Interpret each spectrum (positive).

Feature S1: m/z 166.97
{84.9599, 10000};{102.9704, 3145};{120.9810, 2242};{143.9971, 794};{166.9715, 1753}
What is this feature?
Reads as inorganic or metal-containing ion. tR 4.2 min.

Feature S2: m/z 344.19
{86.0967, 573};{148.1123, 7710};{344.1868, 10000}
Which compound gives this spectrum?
Small ions: 148.1123 C10H14N+, 86.0967 C5H12N+. tR 4.2 min.

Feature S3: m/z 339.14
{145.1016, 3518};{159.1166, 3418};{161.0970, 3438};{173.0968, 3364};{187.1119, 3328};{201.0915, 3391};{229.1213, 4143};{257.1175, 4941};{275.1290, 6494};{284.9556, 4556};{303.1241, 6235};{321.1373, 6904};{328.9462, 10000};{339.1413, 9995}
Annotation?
Small ions: 159.1166 C12H15+, 145.1016 C11H13+. tR 4.2 min.

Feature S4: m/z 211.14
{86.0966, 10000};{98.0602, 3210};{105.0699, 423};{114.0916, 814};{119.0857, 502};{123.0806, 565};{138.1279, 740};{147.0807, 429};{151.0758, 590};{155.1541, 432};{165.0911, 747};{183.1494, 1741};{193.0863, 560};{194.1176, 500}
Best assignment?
Small ions: 138.1279 C9H16N+, 114.0916 C6H12NO+, 86.0966 C5H12N+. Possible markers: 86.0966 (leucine or isoleucine immonium). tR 4.2 min.

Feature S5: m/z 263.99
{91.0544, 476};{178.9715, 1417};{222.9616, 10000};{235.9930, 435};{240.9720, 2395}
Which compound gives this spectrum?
Reads as inorganic or metal-containing ion. This scan alone may not settle the call. tR 4.3 min.

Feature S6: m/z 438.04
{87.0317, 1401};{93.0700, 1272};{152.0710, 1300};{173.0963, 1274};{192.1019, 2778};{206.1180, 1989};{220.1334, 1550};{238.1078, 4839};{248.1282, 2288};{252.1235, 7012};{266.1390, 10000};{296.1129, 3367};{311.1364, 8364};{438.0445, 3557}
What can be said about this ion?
Small ions: 152.0710 C8H10NO2+, 93.0700 C7H9+. tR 4.3 min.

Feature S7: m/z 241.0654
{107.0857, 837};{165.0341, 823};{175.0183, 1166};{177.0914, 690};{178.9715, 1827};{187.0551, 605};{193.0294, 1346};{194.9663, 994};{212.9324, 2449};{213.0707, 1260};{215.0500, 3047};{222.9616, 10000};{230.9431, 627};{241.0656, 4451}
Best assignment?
Small ions: 107.0857 C8H11+. tR 4.3 min.

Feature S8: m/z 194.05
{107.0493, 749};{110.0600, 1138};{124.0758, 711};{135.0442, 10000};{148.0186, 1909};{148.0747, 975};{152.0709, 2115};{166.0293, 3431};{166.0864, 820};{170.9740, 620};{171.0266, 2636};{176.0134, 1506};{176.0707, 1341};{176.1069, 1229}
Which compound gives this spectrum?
Reads as calcium adduct ion (CaC5H15N2OCl+). tR 4.3 min.

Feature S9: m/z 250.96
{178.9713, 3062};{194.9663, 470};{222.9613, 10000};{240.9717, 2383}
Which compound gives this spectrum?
Reads as inorganic or metal-containing ion. tR 4.3 min.

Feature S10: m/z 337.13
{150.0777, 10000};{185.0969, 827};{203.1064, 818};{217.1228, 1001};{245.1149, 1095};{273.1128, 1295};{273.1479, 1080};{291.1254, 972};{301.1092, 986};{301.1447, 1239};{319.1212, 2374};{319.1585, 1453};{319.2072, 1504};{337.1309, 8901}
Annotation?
Reads as calcium adduct ion (CaC14H26O5Na+). tR 4.3 min.

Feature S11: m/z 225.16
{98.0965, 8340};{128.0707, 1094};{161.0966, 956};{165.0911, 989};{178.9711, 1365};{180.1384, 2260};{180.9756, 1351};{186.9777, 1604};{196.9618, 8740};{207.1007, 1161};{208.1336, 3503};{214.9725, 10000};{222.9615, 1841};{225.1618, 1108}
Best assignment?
Small ions: 98.0965 C6H12N+. tR 4.4 min.

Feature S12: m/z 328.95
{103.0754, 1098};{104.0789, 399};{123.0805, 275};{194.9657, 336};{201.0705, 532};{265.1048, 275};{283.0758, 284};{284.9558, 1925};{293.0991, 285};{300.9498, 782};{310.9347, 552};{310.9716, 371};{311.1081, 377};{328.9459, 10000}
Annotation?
Small ions: 103.0754 C5H11O2+. tR 4.4 min.

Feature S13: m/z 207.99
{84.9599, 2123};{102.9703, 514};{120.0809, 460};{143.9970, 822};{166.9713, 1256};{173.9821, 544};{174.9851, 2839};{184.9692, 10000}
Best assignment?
Reads as inorganic or metal-containing ion. tR 4.5 min.

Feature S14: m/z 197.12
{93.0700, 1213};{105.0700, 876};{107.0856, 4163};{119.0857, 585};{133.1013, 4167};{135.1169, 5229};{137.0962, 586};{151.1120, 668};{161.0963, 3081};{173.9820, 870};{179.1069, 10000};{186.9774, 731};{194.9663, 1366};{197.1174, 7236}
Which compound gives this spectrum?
Not annotated. tR 4.5 min.

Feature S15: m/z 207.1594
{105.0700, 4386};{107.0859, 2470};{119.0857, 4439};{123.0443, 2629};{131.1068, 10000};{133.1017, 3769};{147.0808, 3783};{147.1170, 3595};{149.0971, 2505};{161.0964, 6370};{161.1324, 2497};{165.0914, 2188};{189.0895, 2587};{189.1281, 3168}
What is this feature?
Small ions: 131.1068 C7H15O2+. tR 4.6 min.

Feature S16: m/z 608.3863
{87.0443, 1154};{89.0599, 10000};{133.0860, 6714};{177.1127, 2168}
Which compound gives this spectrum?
Small ions: 89.0599 C4H9O2+, 87.0443 C4H7O2+. Possible markers: 89.0599 (polyethylene glycol unit). tR 4.6 min.

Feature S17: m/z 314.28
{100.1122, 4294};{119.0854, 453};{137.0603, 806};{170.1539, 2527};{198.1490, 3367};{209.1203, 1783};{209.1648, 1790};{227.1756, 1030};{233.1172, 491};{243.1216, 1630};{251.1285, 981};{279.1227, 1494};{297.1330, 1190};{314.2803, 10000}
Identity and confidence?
Small ions: 100.1122 C6H14N+. tR 4.6 min.

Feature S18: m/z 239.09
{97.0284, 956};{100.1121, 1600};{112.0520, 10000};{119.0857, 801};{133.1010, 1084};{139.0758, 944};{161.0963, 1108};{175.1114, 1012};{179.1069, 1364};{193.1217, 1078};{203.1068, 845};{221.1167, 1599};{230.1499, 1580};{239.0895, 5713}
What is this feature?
Small ions: 133.1010 C10H13+, 119.0857 C9H11+. tR 4.6 min.

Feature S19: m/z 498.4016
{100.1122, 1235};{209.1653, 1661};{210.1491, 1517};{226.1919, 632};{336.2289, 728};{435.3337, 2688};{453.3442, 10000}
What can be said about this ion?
Small ions: 100.1122 C6H14N+. tR 4.6 min.

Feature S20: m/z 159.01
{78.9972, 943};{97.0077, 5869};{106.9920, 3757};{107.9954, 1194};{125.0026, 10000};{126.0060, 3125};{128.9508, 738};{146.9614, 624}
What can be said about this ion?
Reads as calcium adduct ion (CaC6H5N3+). tR 4.7 min.

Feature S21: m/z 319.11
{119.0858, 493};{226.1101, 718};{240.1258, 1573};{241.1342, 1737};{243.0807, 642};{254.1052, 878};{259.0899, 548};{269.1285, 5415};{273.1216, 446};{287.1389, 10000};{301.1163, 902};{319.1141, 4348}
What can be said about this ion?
No annotation. tR 4.7 min.

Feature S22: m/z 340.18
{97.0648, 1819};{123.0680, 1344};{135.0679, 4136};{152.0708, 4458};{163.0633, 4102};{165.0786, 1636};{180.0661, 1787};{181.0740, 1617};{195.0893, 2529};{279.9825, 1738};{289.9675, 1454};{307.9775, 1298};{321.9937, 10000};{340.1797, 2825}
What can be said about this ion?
Small ions: 152.0708 C8H10NO2+. tR 4.7 min.

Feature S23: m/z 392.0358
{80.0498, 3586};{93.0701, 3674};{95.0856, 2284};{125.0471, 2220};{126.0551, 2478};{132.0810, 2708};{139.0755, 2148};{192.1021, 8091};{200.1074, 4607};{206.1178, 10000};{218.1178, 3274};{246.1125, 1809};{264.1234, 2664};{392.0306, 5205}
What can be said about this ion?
Small ions: 132.0810 C9H10N+, 95.0856 C7H11+, 93.0701 C7H9+, 80.0498 C5H6N+. tR 4.7 min.

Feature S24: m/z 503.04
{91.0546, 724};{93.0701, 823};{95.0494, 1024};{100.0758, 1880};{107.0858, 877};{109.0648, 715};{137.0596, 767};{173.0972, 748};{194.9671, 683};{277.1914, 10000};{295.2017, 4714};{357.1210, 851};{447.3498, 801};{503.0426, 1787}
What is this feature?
Small ions: 107.0858 C8H11+, 100.0758 C5H10NO+, 95.0494 C6H7O+, 93.0701 C7H9+, 91.0546 C7H7+. tR 4.8 min.

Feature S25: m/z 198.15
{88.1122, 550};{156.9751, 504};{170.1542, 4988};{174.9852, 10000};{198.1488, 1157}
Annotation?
Small ions: 170.1542 C10H20NO+, 88.1122 C5H14N+. tR 4.8 min.

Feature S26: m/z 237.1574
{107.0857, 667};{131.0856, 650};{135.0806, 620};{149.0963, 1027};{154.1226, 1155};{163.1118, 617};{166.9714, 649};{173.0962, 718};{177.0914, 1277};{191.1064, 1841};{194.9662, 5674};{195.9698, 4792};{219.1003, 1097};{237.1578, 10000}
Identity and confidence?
Unassigned. tR 4.8 min.

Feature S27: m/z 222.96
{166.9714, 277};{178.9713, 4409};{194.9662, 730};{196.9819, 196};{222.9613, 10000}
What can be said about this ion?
Reads as inorganic or metal-containing ion. tR 4.8 min.

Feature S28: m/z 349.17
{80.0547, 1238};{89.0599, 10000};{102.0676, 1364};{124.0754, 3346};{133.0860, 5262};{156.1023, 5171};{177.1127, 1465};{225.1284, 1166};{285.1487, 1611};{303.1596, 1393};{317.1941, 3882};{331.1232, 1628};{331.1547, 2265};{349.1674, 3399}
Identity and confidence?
Small ions: 156.1023 C8H14NO2+, 133.0860 C6H13O3+, 89.0599 C4H9O2+. Possible markers: 133.0860 (polyethylene glycol unit), 89.0599 (polyethylene glycol unit). tR 4.8 min.

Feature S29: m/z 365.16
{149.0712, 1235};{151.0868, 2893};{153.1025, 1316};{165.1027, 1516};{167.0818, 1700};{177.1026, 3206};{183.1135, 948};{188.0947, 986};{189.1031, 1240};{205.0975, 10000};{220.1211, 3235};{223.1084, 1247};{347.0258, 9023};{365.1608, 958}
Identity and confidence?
Small ions: 167.0818 C8H11N2O2+, 165.1027 C9H13N2O+, 153.1025 C8H13N2O+, 151.0868 C8H11N2O+. tR 4.9 min.

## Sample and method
Organism listed for the study: Pseudonitzschia
Acquired on: Q-Exactive
Preparation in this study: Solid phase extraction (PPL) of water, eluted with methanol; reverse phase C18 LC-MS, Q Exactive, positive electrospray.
Sample metadata: material: coastal seawater dissolved organic matter; extract: unfiltered; setting: coastal seawater site
Project: Pseudonitzschia Metabolomes
